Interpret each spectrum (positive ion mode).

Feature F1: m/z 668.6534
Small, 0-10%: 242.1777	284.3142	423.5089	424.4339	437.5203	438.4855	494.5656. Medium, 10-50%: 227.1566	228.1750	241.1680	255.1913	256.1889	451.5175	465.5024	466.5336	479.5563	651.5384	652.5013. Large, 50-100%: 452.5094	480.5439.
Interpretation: Ion formula probably C42H86NO4+. Retention 4219 s.

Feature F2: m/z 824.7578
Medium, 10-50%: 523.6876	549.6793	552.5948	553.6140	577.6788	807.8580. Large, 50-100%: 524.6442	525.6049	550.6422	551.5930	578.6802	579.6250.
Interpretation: Ion formula probably C51H100NO6+. What was isolated is the M+2 isotope of that ion. Retention 4222 s.

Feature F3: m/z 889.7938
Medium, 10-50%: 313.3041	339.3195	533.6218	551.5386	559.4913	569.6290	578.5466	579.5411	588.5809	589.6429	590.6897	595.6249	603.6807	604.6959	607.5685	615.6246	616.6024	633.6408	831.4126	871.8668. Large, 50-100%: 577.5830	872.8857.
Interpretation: Ion formula probably C55H105N2O6+. This ion alone may not settle the call. Retention 4229 s.

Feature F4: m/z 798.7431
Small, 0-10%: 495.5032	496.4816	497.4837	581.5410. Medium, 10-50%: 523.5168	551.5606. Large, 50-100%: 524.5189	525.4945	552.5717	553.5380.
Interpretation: Ion formula probably C49H98NO6+. What was isolated is the M+2 isotope of that ion. Retention 4229 s.

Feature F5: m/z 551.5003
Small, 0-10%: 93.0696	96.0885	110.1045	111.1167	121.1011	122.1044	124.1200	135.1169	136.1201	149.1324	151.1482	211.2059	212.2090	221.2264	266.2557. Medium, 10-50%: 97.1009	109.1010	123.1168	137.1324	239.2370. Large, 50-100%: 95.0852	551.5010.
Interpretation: Ion formula probably C35H67O4+. A better scan would help confirm this. Estimated probability 0.78. Retention 4230 s.
Fragment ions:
- 93.0696: C7H9+
- 95.0852: C7H11+
- 97.1009: C7H13+
- 109.1010: C8H13+
- 111.1167: C8H15+
- 121.1011: C9H13+
- 123.1168: C9H15+
- 135.1169: C10H15+
- 137.1324: C10H17+
- 149.1324: C11H17+
- 151.1482: C11H19+
- 211.2059: C14H27O+
- 221.2264: C16H29+
- 239.2370: C16H31O+
- 551.5010: C35H67O4+ (precursor)

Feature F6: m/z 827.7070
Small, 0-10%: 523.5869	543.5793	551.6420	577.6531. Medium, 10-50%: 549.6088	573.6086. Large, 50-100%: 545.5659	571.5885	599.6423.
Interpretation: The ion is C51H96NaO6+. A better scan would help confirm this. Retention 4230 s.

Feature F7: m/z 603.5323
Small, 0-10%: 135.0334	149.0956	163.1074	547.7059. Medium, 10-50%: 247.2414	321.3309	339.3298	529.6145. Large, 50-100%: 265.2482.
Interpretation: The ion is C39H71O4+. A better scan would help confirm this. Retention 4233 s.

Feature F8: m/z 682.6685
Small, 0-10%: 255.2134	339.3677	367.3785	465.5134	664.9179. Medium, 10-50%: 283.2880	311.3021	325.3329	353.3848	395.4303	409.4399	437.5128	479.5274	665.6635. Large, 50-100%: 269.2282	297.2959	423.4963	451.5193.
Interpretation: Ion formula probably C43H88NO4+. Retention 4238 s.

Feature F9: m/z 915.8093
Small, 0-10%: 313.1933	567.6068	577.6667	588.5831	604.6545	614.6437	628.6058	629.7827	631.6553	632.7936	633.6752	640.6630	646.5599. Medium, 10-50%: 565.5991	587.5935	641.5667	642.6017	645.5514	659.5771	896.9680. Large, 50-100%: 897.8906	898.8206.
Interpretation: Ion formula probably C57H107N2O6+. This ion alone may not settle the call. Retention 4239 s.

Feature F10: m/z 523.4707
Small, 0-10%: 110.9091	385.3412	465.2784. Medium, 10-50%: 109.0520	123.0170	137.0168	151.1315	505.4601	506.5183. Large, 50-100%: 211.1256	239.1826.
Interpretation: The ion is C33H63O4+. A better scan would help confirm this. Retention 4239 s.

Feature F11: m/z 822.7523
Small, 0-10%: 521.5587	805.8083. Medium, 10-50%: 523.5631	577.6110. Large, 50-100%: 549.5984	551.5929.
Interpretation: Ion formula probably C51H100NO6+. A better scan would help confirm this. Retention 4242 s.

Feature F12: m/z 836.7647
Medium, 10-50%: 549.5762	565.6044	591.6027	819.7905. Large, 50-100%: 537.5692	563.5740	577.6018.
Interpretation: Ion formula probably C52H102NO6+. A better scan would help confirm this. Retention 4243 s.

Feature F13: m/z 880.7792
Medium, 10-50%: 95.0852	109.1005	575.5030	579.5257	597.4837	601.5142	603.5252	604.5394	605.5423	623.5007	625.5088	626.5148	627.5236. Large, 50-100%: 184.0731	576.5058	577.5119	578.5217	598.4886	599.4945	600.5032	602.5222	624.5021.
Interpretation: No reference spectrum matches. Formula: undetermined. By mass alone: 109.1005 C8H13+, 95.0852 C7H11+. Retention 4244 s.

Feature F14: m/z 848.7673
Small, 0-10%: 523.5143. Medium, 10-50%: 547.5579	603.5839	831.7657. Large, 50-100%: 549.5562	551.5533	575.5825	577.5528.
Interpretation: Ion formula probably C53H102NO6+. A better scan would help confirm this. Retention 4247 s.

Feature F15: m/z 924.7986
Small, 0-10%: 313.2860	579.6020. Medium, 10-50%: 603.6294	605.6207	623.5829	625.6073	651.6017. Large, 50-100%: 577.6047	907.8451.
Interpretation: The ion is C59H106NO6+. A better scan would help confirm this. Retention 4247 s.

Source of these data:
Sample origin: Homo sapiens
Instrument: LTQ Orbitrap Velos
This injection: material: Calu-3 2B4 cells; treatment: MERS-CoV delta4b mutant infection; time: 7 hours; method: lipidomics, positive mode
Study: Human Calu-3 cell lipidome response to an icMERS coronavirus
